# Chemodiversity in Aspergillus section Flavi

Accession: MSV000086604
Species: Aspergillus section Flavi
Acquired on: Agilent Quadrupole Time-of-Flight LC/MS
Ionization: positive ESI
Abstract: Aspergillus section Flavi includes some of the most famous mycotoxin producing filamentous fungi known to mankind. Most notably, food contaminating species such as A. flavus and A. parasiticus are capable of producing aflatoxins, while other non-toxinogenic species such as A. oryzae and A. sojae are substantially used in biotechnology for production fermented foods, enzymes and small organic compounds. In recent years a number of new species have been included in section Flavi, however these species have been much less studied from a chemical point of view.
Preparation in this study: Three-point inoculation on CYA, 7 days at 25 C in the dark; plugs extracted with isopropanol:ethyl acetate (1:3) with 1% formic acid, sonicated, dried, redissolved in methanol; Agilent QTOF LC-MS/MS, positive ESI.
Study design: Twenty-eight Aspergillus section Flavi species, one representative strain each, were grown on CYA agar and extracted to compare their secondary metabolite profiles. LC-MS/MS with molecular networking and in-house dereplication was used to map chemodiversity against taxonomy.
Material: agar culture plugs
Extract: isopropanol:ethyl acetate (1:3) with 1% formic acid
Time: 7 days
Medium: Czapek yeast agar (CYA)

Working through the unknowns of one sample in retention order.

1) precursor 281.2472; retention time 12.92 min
41.038	33	C3H5+
43.017	11	C2H3O+
55.054	100	C4H7+
67.053	13
69.070	42	C5H9+
79.055	12
81.070	50	C6H9+
91.054	21	C7H7+ (C11H26O2 lost)
93.069	10	C7H9+ (C11H24O2 lost)
95.085	14	C7H11+ (C11H22O2 lost)
107.085	19	C8H11+ (C10H22O2 lost)
109.101	30	C8H13+ (C10H20O2 lost)
154.077	11
209.109	11
Interpretation: A weak lead: FA 18:2, C18H32O2, [M+H]+.

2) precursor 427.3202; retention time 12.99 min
43.054	12	C3H7+
55.054	27	C4H7+
57.070	10	C4H9+
69.069	32	C5H9+
81.070	100	C6H9+
105.069	8
119.086	8	C9H11+
123.115	10
128.060	8
135.118	10
145.103	8
156.094	9
157.100	14	C12H13+
234.140	8
Interpretation: Ion C28H43O3+, likely [M+H]+ of C28H42O3; structure open.
Chance of each structure for C28H42O3 [M+H]+: 5,8-Epidioxyergosta-6,9(11),22-trien-3-ol, CC(C)C(C)C=CC(C)C1CCC2C34C=CC5(CC(O)CCC5(C)C3=CCC12C)OO4 0.33 | not listed 0.67

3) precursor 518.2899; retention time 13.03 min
170.060	4	C11H8NO+
172.075	6	C11H10NO+
186.128	7	C13H16N+
189.090	4	C12H13O2+
214.122	100	C14H16NO+
229.122	29	C15H17O2+
247.133	12	C15H19O3+
400.223	5
428.223	5	C28H30NO3+ (C4H10O2 lost)
442.238	55	C29H32NO3+ (C3H8O2 lost)
446.230	6	C28H32NO4+ (C4H8O lost)
460.247	28	C29H34NO4+ (C3H6O lost)
500.279	8	C32H38NO4+ (H2O lost)
518.290	7	C32H40NO5+ (precursor)
Interpretation: Ion C32H40NO5+, likely [M+H]+ of C32H39NO5; structure open.

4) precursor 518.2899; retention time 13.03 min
146.060	17	C9H8NO+
158.059	42	C10H8NO+
170.059	17	C11H8NO+
172.076	48	C11H10NO+
172.111	13	C12H14N+
185.092	14
186.127	23	C13H16N+
199.097	15	C10H15O4+
199.111	17	C14H15O+
200.108	16
214.122	100	C14H16NO+
229.122	22	C15H17O2+
292.169	15	C20H22NO+
442.234	14
Interpretation: Tentative composition C32H40NO5+.

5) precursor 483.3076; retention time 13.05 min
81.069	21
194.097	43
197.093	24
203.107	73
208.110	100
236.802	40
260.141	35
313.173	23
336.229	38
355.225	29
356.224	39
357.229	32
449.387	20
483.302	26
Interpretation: Low-mass fragments fit 81.069 C6H9+.

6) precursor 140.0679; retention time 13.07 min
52.998	4
83.938	8
96.078	71	C4H11NNa+ (CO2 lost)
98.961	19
123.017	6
140.068	100	C5H11NNaO2+ (precursor)
Interpretation: Ion C5H11NNaO2+, likely [M+Na]+ of C5H11NO2; structure open.
Chance of each structure for C5H11NO2 [M+Na]+: VALINE, CC(C)C(N)C(=O)O 0.11 | Amyl nitrite, CC(C)CCON=O 0.04 | Isovaline, CCC(C)(N)C(=O)O 0.03 | not listed 0.82

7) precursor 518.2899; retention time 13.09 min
59.060	20
214.122	78	C14H16NO+
229.122	17	C15H17O2+
247.133	14	C15H19O3+
269.153	7	C18H21O2+
305.174	10	C18H25O4+
410.210	8
428.223	7	C28H30NO3+ (C4H10O2 lost)
442.237	21	C29H32NO3+ (C3H8O2 lost)
446.229	7	C28H32NO4+ (C4H8O lost)
460.248	30	C29H34NO4+ (C3H6O lost)
482.269	8	C32H36NO3+ (2 H2O lost)
500.279	14	C32H38NO4+ (H2O lost)
518.290	100	C32H40NO5+ (precursor)
Interpretation: Ion C32H40NO5+, likely [M+H]+ of C32H39NO5; structure open. Likely class: Naphthopyrans.

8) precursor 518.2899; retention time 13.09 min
59.060	30
158.060	19	C10H8NO+
170.060	12	C11H8NO+
172.075	25	C11H10NO+
175.076	13	C11H11O2+
186.128	14	C13H16N+
196.112	14	C14H14N+
212.105	13
214.123	100	C14H16NO+
217.121	11	C14H17O2+
224.107	11	C15H14NO+
229.121	23	C15H17O2+
241.123	15	C16H17O2+
292.171	13	C20H22NO+
Interpretation: Tentative composition C32H40NO5+.

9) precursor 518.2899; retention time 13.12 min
59.060	16
214.122	100	C14H16NO+
227.106	9	C15H15O2+
229.122	34	C15H17O2+
247.132	16	C15H19O3+
270.148	7	C17H20NO2+
287.164	15	C18H23O3+
305.173	9	C18H25O4+
400.227	6	C27H30NO2+ (C5H10O3 lost)
428.224	8
442.237	22	C29H32NO3+ (C3H8O2 lost)
460.248	26	C29H34NO4+ (C3H6O lost)
500.278	15	C32H38NO4+ (H2O lost)
518.290	90	C32H40NO5+ (precursor)
Interpretation: Ion C32H40NO5+, likely [M+H]+ of C32H39NO5; structure open.

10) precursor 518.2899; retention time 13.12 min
59.060	9
146.061	3
198.094	3
214.122	100	C14H16NO+
227.106	3
229.122	23	C15H17O2+
247.133	8	C15H19O3+
270.150	6
280.168	3
305.172	3
442.239	25	C29H32NO3+ (C3H8O2 lost)
446.233	3
460.248	29	C29H34NO4+ (C3H6O lost)
500.276	5	C32H38NO4+ (H2O lost)
Interpretation: Ion C32H40NO5+, likely [M+H]+ of C32H39NO5; structure open. Likely class: Naphthopyrans.

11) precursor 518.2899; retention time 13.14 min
59.060	5
214.122	100	C14H16NO+
215.125	5
229.123	75	C15H17O2+
247.133	14	C15H19O3+
269.155	6
287.164	23	C18H23O3+
305.174	9	C18H25O4+
428.224	10
442.238	25	C29H32NO3+ (C3H8O2 lost)
446.233	8	C28H32NO4+ (C4H8O lost)
460.247	64	C29H34NO4+ (C3H6O lost)
500.279	18	C32H38NO4+ (H2O lost)
518.290	99	C32H40NO5+ (precursor)
Interpretation: Ion C32H40NO5+, likely [M+H]+ of C32H39NO5; structure open. Likely class: Naphthopyrans.

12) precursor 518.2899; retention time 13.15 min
59.060	6
203.106	3
214.122	100	C14H16NO+
215.106	6	C14H15O2+
227.107	3
229.122	32	C15H17O2+
241.122	3
247.133	7	C15H19O3+
270.148	4	C17H20NO2+
428.222	5	C28H30NO3+ (C4H10O2 lost)
442.238	15	C29H32NO3+ (C3H8O2 lost)
460.249	33	C29H34NO4+ (C3H6O lost)
500.281	4
518.288	2	C32H40NO5+ (precursor)
Interpretation: Ion C32H40NO5+, likely [M+H]+ of C32H39NO5; structure open. Likely class: Naphthopyrans.

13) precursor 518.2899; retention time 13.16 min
59.060	7
214.122	92	C14H16NO+
215.127	4
229.122	59	C15H17O2+
247.132	17	C15H19O3+
287.164	20	C18H23O3+
305.174	11	C18H25O4+
428.220	8	C28H30NO3+ (C4H10O2 lost)
442.236	23	C29H32NO3+ (C3H8O2 lost)
446.231	7	C28H32NO4+ (C4H8O lost)
460.246	56	C29H34NO4+ (C3H6O lost)
482.266	7	C32H36NO3+ (2 H2O lost)
500.280	9	C32H38NO4+ (H2O lost)
518.290	100	C32H40NO5+ (precursor)
Interpretation: Ion C32H40NO5+, likely [M+H]+ of C32H39NO5; structure open.

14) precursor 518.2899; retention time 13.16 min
200.105	3
214.123	100	C14H16NO+
215.106	3
215.126	6
227.106	4	C15H15O2+
229.122	41	C15H17O2+
241.123	4	C16H17O2+
247.132	9	C15H19O3+
269.153	6	C18H21O2+
270.149	5	C17H20NO2+
281.151	3
428.223	3
442.237	16	C29H32NO3+ (C3H8O2 lost)
460.248	27	C29H34NO4+ (C3H6O lost)
Interpretation: Ion C32H40NO5+, likely [M+H]+ of C32H39NO5; structure open. Likely class: Naphthopyrans.

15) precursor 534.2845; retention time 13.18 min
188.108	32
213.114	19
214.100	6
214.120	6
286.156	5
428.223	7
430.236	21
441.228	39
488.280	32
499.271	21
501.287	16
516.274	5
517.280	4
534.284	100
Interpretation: Mass differences fit H2O to 516.274, CH2O2 to 488.280.

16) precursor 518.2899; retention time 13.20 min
187.112	2
202.121	2
211.114	2
214.123	100	C14H16NO+
215.107	4
227.107	6	C15H15O2+
229.122	29	C15H17O2+
247.132	5	C15H19O3+
400.228	3
428.224	5
442.238	17	C29H32NO3+ (C3H8O2 lost)
450.304	3
451.322	4
460.247	22	C29H34NO4+ (C3H6O lost)
Interpretation: Ion C32H40NO5+, likely [M+H]+ of C32H39NO5; structure open. Likely class: Naphthopyrans.

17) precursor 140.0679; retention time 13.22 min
40.998	16
52.999	31	CH2NaO+ (C4H9NO lost)
84.079	7
96.078	100	C4H11NNa+ (CO2 lost)
96.133	2
98.003	30
122.024	17
140.068	12	C5H11NNaO2+ (precursor)
Interpretation: Ion C5H11NNaO2+, likely [M+Na]+ of C5H11NO2; structure open.
Chance of each structure for C5H11NO2 [M+Na]+: Amyl nitrite, CC(C)CCON=O 0.24 | not listed 0.76

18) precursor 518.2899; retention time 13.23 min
59.060	9
214.121	89	C14H16NO+
229.122	63	C15H17O2+
247.132	22	C15H19O3+
287.164	29	C18H23O3+
305.175	9	C18H25O4+
428.218	9
442.238	12	C29H32NO3+ (C3H8O2 lost)
446.232	12	C28H32NO4+ (C4H8O lost)
451.317	7
460.249	70	C29H34NO4+ (C3H6O lost)
482.269	17	C32H36NO3+ (2 H2O lost)
500.279	13	C32H38NO4+ (H2O lost)
518.289	100	C32H40NO5+ (precursor)
Interpretation: Ion C32H40NO5+, likely [M+H]+ of C32H39NO5; structure open. Likely class: Naphthopyrans.

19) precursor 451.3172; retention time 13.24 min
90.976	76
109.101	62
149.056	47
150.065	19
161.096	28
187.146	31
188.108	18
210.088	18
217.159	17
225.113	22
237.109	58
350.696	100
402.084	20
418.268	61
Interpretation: The ion is C28H44NaO3+. Another ion of the same compound would help confirm this. Much of the strong signal is not assigned to this ion.

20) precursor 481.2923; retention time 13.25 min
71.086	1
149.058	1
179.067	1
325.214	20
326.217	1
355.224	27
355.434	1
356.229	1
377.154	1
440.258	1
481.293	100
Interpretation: Ion C28H42NaO5+, likely [M+Na]+ of C28H42O5; structure open. A better scan would help confirm this.
Chance of each structure for C28H42O5 [M+Na]+: Chaxine B, CC(C)C(C)C=CC(C)C1CCC2C(=CC(=O)OC3(C)CCC(O)CC3=O)C(=O)CCC21C 0.26 | not listed 0.74

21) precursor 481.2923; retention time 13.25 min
40.961	4
49.911	11
57.074	2
116.060	6
149.057	27	C7H10NaO2+
200.078	15
200.097	4
325.213	100	C20H30NaO2+ (C8H12O3 lost)
325.803	11
326.218	25
326.285	2
326.404	8
355.224	76	C21H32NaO3+ (C7H10O2 lost)
481.293	46	C28H42NaO5+ (precursor)
Interpretation: Ion C28H42NaO5+, likely [M+Na]+ of C28H42O5; structure open. A better scan would help confirm this.
Chance of each structure for C28H42O5 [M+Na]+: Chaxine B, CC(C)C(C)C=CC(C)C1CCC2C(=CC(=O)OC3(C)CCC(O)CC3=O)C(=O)CCC21C 0.29 | not listed 0.71

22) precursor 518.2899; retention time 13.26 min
59.060	23
60.056	3
60.062	4
197.096	3
203.105	4
214.122	100	C14H16NO+
227.107	6	C15H15O2+
229.121	28	C15H17O2+
241.121	4
247.132	6	C15H19O3+
300.173	3
428.220	7	C28H30NO3+ (C4H10O2 lost)
442.237	16	C29H32NO3+ (C3H8O2 lost)
460.248	18	C29H34NO4+ (C3H6O lost)
Interpretation: Ion C32H40NO5+, likely [M+H]+ of C32H39NO5; structure open. Likely class: Naphthopyrans.

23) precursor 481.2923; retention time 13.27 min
325.214	16
341.208	1	C20H30NaO3+ (C8H12O2 lost)
355.224	24
356.228	1
481.293	100	C28H42NaO5+ (precursor)
Interpretation: Ion C28H42NaO5+, likely [M+Na]+ of C28H42O5; structure open. A better scan would help confirm this.
Chance of each structure for C28H42O5 [M+Na]+: Chaxine B, CC(C)C(C)C=CC(C)C1CCC2C(=CC(=O)OC3(C)CCC(O)CC3=O)C(=O)CCC21C 0.29 | not listed 0.71

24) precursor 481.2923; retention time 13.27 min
81.068	27
131.071	6	C6H11O3+
146.056	6
149.057	8	C7H10NaO2+
159.116	16	C12H15+
203.151	20
325.214	95
355.224	100
355.296	4
356.000	6
356.030	4
356.232	13
423.215	6	C24H32NaO5+ (C4H10 lost)
481.292	43	C28H42NaO5+ (precursor)
Interpretation: Ion C28H42NaO5+, likely [M+Na]+ of C28H42O5; structure open. A better scan would help confirm this.
Chance of each structure for C28H42O5 [M+Na]+: Chaxine B, CC(C)C(C)C=CC(C)C1CCC2C(=CC(=O)OC3(C)CCC(O)CC3=O)C(=O)CCC21C 0.29 | not listed 0.71

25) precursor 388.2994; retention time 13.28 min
55.054	21	C4H7+
69.070	12	C5H9+
81.070	11	C6H9+
93.070	17	C7H9+
95.085	17	C7H11+
105.069	13	C8H9+
107.085	17	C8H11+
109.100	14	C8H13+
121.101	15	C9H13+
130.065	100	C9H8N+
144.080	31	C10H10N+
158.096	13	C11H12N+
163.148	12	C12H19+
170.096	11	C12H12N+
Interpretation: Tentative composition C28H38N+.

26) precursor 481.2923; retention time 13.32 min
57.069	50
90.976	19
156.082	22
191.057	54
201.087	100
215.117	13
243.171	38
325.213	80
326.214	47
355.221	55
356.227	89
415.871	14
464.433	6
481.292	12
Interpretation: Tentative composition C28H42NaO5+. A better scan would help confirm this.

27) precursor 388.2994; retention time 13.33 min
55.054	15	C4H7+
69.069	8	C5H9+
81.070	15	C6H9+
93.070	14	C7H9+
95.085	25	C7H11+
106.065	11	C7H8N+
107.085	14	C8H11+
109.100	16	C8H13+
121.100	8	C9H13+
130.065	100	C9H8N+
144.080	31	C10H10N+
163.147	17	C12H19+
170.096	7	C12H12N+
175.149	8
Interpretation: Tentative composition C28H38N+.

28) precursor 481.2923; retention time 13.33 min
59.061	2
166.099	1
325.213	19	C20H30NaO2+ (C8H12O3 lost)
326.809	1
339.150	1
345.240	2
354.211	1
355.224	50
355.681	1
356.228	4
356.268	1
408.302	1
410.925	1
481.292	100	C28H42NaO5+ (precursor)
Interpretation: Ion C28H42NaO5+, likely [M+Na]+ of C28H42O5; structure open. A better scan would help confirm this.
Chance of each structure for C28H42O5 [M+Na]+: Chaxine B, CC(C)C(C)C=CC(C)C1CCC2C(=CC(=O)OC3(C)CCC(O)CC3=O)C(=O)CCC21C 0.29 | not listed 0.71

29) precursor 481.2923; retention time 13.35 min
85.999	24
105.068	22
141.113	33
149.058	33	C7H10NaO2+
159.130	3
172.085	32	C10H13NaO+•
338.245	9
355.224	100
463.284	8
481.295	17	C28H42NaO5+ (precursor)
Interpretation: Ion C28H42NaO5+, likely [M+Na]+ of C28H42O5; structure open. A better scan would help confirm this.
Chance of each structure for C28H42O5 [M+Na]+: Chaxine B, CC(C)C(C)C=CC(C)C1CCC2C(=CC(=O)OC3(C)CCC(O)CC3=O)C(=O)CCC21C 0.29 | not listed 0.71
